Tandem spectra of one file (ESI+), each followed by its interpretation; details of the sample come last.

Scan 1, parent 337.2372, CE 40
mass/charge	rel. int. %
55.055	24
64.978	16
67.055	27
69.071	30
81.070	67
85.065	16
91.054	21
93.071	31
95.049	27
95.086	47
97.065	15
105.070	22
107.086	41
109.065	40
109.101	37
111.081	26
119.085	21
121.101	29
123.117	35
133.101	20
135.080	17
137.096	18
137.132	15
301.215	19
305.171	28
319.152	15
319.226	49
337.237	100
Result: Ion formula C20H33O4+; adduct and structure open. A better scan would help confirm this. Estimated probability 0.98. The spectrum may be mixed. RT 6.0 min.
Assigned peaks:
337.237 = C20H33O4+ (precursor)
319.226 = C20H31O3+ (loss of H2O)
137.132 = C10H17+
137.096 = C9H13O+
135.080 = C9H11O+
133.101 = C10H13+
123.117 = C9H15+
121.101 = C9H13+
119.085 = C9H11+
111.081 = C7H11O+
109.101 = C8H13+
109.065 = C7H9O+
107.086 = C8H11+
105.070 = C8H9+
97.065 = C6H9O+
95.086 = C7H11+
95.049 = C6H7O+
93.071 = C7H9+
91.054 = C7H7+
85.065 = C5H9O+
81.070 = C6H9+
69.071 = C5H9+
67.055 = C5H7+
55.055 = C4H7+

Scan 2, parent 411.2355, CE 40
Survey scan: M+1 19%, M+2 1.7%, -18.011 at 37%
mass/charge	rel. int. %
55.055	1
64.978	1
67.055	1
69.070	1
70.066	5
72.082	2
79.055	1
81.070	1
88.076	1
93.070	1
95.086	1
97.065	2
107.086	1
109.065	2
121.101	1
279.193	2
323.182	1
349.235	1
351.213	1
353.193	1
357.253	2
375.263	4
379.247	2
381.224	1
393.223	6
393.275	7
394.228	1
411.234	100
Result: Fragments with one fitting formula: 121.101 C9H13+, 109.065 C7H9O+, 107.086 C8H11+, 97.065 C6H9O+, 95.086 C7H11+, 93.070 C7H9+, 88.076 C4H10NO+, 81.070 C6H9+, 79.055 C6H7+, 72.082 C4H10N+, 70.066 C4H8N+, 69.070 C5H9+, 67.055 C5H7+, 55.055 C4H7+. RT 6.0 min.

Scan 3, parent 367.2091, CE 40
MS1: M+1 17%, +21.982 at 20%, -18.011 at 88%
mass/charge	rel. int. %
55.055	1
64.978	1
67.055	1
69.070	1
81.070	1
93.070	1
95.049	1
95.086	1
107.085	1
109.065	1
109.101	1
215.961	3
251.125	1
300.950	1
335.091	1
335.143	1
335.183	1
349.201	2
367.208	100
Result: Ion formula C18H32NaO6+; adduct and structure open. A better scan would help confirm this. Estimated probability 0.94. RT 6.0 min.
Assigned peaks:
367.208 = C18H32NaO6+ (precursor)
349.201 = C18H30NaO5+ (loss of H2O)
335.183 = C17H28NaO5+ (loss of CH4O)
251.125 = C12H20NaO4+
109.101 = C8H13+
109.065 = C7H9O+
107.085 = C8H11+
95.086 = C7H11+
95.049 = C6H7O+
93.070 = C7H9+
81.070 = C6H9+
69.070 = C5H9+
67.055 = C5H7+
55.055 = C4H7+
Possible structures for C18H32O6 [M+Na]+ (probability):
delta14-10-PhytoF, CCC(O)C=CC1OC(C(O)CCCCCCCC(=O)O)CC1O, p=22%
Gliomasolide D, CC(O)CCCC1CCCCCC(O)CC(O)C(O)C=CC(=O)O1, p=6%
something else, p=72%

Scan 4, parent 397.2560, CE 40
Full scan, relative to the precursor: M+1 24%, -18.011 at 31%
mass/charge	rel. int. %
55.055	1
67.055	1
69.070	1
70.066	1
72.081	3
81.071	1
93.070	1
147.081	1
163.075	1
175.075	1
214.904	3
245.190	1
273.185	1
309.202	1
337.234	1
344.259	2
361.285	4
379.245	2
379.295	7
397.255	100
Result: Fragments with one fitting formula: 93.070 C7H9+, 81.071 C6H9+, 72.081 C4H10N+, 70.066 C4H8N+, 69.070 C5H9+, 67.055 C5H7+, 55.055 C4H7+. RT 6.0 min.

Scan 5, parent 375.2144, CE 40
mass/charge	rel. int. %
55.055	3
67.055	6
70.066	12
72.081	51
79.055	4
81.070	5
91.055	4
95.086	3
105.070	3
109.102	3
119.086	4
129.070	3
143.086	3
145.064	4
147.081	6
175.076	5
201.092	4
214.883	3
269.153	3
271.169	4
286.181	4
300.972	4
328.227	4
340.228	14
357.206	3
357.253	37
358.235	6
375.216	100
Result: Fragments with one fitting formula: 143.086 C11H11+, 129.070 C10H9+, 119.086 C9H11+, 109.102 C8H13+, 105.070 C8H9+, 95.086 C7H11+, 91.055 C7H7+, 81.070 C6H9+, 79.055 C6H7+, 72.081 C4H10N+, 70.066 C4H8N+, 67.055 C5H7+, 55.055 C4H7+. The spectrum may be mixed. RT 6.0 min.

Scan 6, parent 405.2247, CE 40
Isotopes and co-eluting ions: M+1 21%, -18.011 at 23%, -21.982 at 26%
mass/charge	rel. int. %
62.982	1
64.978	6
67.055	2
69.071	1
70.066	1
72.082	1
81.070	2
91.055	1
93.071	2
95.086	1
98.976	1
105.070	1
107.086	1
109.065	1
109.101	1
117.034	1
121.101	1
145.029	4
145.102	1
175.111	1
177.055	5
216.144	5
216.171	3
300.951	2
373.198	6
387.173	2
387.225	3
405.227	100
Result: Losses from the precursor: CH4O to 373.198. Fragments with one fitting formula: 145.102 C11H13+, 121.101 C9H13+, 109.101 C8H13+, 107.086 C8H11+, 105.070 C8H9+, 95.086 C7H11+, 93.071 C7H9+, 91.055 C7H7+, 81.070 C6H9+, 72.082 C4H10N+, 70.066 C4H8N+, 69.071 C5H9+, 67.055 C5H7+. RT 6.0 min.

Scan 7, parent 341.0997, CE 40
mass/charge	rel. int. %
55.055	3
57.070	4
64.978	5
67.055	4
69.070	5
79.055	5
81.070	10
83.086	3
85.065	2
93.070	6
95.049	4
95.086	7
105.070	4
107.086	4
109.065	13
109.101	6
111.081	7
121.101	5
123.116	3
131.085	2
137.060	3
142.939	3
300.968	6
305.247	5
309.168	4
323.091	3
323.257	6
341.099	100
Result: Ion C17H18NaO6+, likely [M+Na]+ of C17H18O6; structure open. Estimated probability 0.76. The spectrum may be mixed. RT 6.0 min.
Assigned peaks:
341.099 = C17H18NaO6+ (precursor)
323.091 = C17H16NaO5+ (loss of H2O)
137.060 = C8H9O2+
131.085 = C10H11+
123.116 = C9H15+
121.101 = C9H13+
111.081 = C7H11O+
109.101 = C8H13+
109.065 = C7H9O+
107.086 = C8H11+
105.070 = C8H9+
95.086 = C7H11+
95.049 = C6H7O+
93.070 = C7H9+
85.065 = C5H9O+
83.086 = C6H11+
81.070 = C6H9+
79.055 = C6H7+
69.070 = C5H9+
67.055 = C5H7+
57.070 = C4H9+
55.055 = C4H7+

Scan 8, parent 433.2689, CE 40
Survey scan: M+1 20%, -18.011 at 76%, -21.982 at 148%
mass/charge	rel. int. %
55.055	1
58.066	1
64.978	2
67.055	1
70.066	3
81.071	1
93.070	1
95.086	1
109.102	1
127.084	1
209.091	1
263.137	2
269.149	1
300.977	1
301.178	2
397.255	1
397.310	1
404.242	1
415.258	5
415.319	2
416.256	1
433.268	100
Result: Losses from the precursor: H2O to 415.258. Fragments with one fitting formula: 109.102 C8H13+, 95.086 C7H11+, 93.070 C7H9+, 81.071 C6H9+, 70.066 C4H8N+, 67.055 C5H7+, 58.066 C3H8N+, 55.055 C4H7+. RT 6.0 min.

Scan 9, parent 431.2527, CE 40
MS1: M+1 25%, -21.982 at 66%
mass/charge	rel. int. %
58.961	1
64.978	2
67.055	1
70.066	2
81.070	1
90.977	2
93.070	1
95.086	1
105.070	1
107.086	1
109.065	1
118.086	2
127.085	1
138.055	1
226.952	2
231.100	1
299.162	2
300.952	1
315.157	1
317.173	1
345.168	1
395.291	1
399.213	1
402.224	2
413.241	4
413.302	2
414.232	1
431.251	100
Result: Fragments with one fitting formula: 118.086 C5H12NO2+, 107.086 C8H11+, 105.070 C8H9+, 95.086 C7H11+, 93.070 C7H9+, 81.070 C6H9+, 70.066 C4H8N+, 67.055 C5H7+. RT 6.0 min.

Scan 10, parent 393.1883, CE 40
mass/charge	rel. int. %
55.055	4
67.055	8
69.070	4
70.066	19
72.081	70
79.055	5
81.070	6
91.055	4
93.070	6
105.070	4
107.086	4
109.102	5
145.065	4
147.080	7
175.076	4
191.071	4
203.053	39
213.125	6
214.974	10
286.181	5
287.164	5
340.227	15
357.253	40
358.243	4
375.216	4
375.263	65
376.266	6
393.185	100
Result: Fragments with one fitting formula: 109.102 C8H13+, 107.086 C8H11+, 105.070 C8H9+, 93.070 C7H9+, 91.055 C7H7+, 81.070 C6H9+, 79.055 C6H7+, 72.081 C4H10N+, 70.066 C4H8N+, 69.070 C5H9+, 67.055 C5H7+, 55.055 C4H7+. The spectrum may be mixed. RT 6.0 min.

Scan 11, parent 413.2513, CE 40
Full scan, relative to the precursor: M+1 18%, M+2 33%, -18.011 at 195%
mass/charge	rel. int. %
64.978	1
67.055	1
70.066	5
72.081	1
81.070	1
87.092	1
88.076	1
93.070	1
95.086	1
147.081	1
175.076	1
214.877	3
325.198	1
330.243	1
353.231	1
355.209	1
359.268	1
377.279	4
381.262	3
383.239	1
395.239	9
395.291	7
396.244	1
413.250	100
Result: Fragments with one fitting formula: 95.086 C7H11+, 93.070 C7H9+, 88.076 C4H10NO+, 87.092 C4H11N2+, 81.070 C6H9+, 72.081 C4H10N+, 70.066 C4H8N+, 67.055 C5H7+. RT 6.1 min.

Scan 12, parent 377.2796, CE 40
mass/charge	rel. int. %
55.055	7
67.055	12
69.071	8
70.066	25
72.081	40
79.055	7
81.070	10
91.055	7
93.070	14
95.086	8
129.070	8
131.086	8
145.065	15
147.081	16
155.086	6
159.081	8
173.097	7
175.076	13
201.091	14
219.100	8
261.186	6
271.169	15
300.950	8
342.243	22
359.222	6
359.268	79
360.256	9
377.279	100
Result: Ion C22H37N2O3+, likely [M+H]+ of C22H36N2O3; structure open. Estimated probability 0.79. The spectrum may be mixed. RT 6.1 min.
Assigned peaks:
377.279 = C22H37N2O3+ (precursor)
359.268 = C22H35N2O2+ (loss of H2O)
342.243 = C22H32NO2+ (loss of H2O + NH3)
261.186 = C17H25O2+
201.091 = C13H13O2+
175.076 = C11H11O2+
173.097 = C12H13O+
159.081 = C11H11O+
155.086 = C12H11+
147.081 = C10H11O+
145.065 = C10H9O+
131.086 = C10H11+
129.070 = C10H9+
95.086 = C7H11+
93.070 = C7H9+
91.055 = C7H7+
81.070 = C6H9+
79.055 = C6H7+
72.081 = C4H10N+
70.066 = C4H8N+
69.071 = C5H9+
67.055 = C5H7+
55.055 = C4H7+

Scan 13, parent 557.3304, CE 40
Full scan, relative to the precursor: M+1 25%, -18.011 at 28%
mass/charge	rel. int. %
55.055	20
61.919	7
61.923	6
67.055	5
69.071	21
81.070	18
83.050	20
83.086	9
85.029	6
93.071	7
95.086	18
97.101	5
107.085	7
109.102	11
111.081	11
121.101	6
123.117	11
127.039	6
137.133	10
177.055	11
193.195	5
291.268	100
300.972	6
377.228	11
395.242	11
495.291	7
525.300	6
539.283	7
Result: Fragments with one fitting formula: 137.133 C10H17+, 123.117 C9H15+, 121.101 C9H13+, 111.081 C7H11O+, 109.102 C8H13+, 107.085 C8H11+, 95.086 C7H11+, 93.071 C7H9+, 85.029 C4H5O2+, 83.086 C6H11+, 83.050 C5H7O+, 81.070 C6H9+, 69.071 C5H9+, 67.055 C5H7+, 55.055 C4H7+. Ranked ion formulas (unconfirmed): C29H49O10+ (81% of fragment height). RT 6.1 min.

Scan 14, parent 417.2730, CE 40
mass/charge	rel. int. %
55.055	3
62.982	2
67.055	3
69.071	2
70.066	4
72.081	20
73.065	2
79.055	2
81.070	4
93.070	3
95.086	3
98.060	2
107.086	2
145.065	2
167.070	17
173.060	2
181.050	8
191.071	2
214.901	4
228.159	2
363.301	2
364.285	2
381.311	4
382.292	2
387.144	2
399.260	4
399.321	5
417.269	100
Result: Fragments with one fitting formula: 107.086 C8H11+, 98.060 C5H8NO+, 95.086 C7H11+, 93.070 C7H9+, 81.070 C6H9+, 79.055 C6H7+, 73.065 C4H9O+, 72.081 C4H10N+, 70.066 C4H8N+, 69.071 C5H9+, 67.055 C5H7+, 55.055 C4H7+. The spectrum may be mixed. RT 6.1 min.

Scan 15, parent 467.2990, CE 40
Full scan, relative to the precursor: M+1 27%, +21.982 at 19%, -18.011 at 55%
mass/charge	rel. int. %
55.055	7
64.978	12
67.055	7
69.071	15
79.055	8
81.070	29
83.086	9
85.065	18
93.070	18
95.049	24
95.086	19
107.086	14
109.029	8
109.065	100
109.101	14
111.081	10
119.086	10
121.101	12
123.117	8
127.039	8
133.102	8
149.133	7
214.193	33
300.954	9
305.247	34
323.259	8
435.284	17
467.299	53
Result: Losses from the precursor: C6H10O5 to 305.247. Fragments with one fitting formula: 149.133 C11H17+, 133.102 C10H13+, 127.039 C6H7O3+, 123.117 C9H15+, 121.101 C9H13+, 119.086 C9H11+, 111.081 C7H11O+, 109.101 C8H13+, 109.065 C7H9O+, 109.029 C6H5O2+, 107.086 C8H11+, 95.086 C7H11+, 95.049 C6H7O+, 93.070 C7H9+, 85.065 C5H9O+, 83.086 C6H11+, 81.070 C6H9+, 79.055 C6H7+, 69.071 C5H9+, 67.055 C5H7+, 55.055 C4H7+. Ranked ion formulas (unconfirmed): C26H43O7+ (88% of fragment height). RT 6.1 min.

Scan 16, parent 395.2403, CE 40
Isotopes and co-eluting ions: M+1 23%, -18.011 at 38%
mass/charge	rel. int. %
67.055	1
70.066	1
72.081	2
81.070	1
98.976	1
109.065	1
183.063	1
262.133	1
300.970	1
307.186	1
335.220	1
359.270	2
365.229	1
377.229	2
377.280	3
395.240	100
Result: Losses from the precursor: C2H4O2 to 335.220. Fragments with one fitting formula: 109.065 C7H9O+, 81.070 C6H9+, 72.081 C4H10N+, 70.066 C4H8N+, 67.055 C5H7+. RT 6.1 min.

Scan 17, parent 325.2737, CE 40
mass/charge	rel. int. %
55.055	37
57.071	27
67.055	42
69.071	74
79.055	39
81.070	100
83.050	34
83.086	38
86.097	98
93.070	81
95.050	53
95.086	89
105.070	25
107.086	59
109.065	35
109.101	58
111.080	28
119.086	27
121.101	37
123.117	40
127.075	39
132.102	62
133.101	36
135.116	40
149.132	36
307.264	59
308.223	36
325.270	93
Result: Losses from the precursor: H2O to 307.264. Fragments with one fitting formula: 149.132 C11H17+, 123.117 C9H15+, 121.101 C9H13+, 119.086 C9H11+, 109.101 C8H13+, 107.086 C8H11+, 105.070 C8H9+, 95.086 C7H11+, 95.050 C6H7O+, 93.070 C7H9+, 86.097 C5H12N+, 83.086 C6H11+, 83.050 C5H7O+, 81.070 C6H9+, 79.055 C6H7+, 69.071 C5H9+, 67.055 C5H7+, 57.071 C4H9+, 55.055 C4H7+. The spectrum may be mixed. RT 6.1 min.

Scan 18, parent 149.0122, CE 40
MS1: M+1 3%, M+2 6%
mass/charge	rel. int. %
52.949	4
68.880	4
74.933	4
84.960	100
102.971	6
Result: Reads as inorganic or metal-containing ion. Estimated probability 0.65. RT 6.1 min.

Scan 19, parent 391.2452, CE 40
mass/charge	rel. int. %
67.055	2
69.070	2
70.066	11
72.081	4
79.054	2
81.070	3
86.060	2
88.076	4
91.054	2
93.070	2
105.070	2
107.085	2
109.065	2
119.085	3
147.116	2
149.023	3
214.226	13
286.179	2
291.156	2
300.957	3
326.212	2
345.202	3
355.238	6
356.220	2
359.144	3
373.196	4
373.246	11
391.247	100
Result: Fragments with one fitting formula: 119.085 C9H11+, 109.065 C7H9O+, 107.085 C8H11+, 105.070 C8H9+, 93.070 C7H9+, 91.054 C7H7+, 88.076 C4H10NO+, 86.060 C4H8NO+, 81.070 C6H9+, 79.054 C6H7+, 72.081 C4H10N+, 70.066 C4H8N+, 69.070 C5H9+, 67.055 C5H7+. The spectrum may be mixed. RT 6.1 min.

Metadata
Species: Triticum aestivum
Mass spectrometer: Thermo Q Exactive HF-X Orbitrap
Run details: method: positive polarity, C18; material: grain; extract: 80% methanol; strain: Zhoumai 22; cultivar: ZM22; chromatography: Reversed phase; Thermo Hypersil GOLD C18 (100 x 2.1mm, 1.9um)
Dataset: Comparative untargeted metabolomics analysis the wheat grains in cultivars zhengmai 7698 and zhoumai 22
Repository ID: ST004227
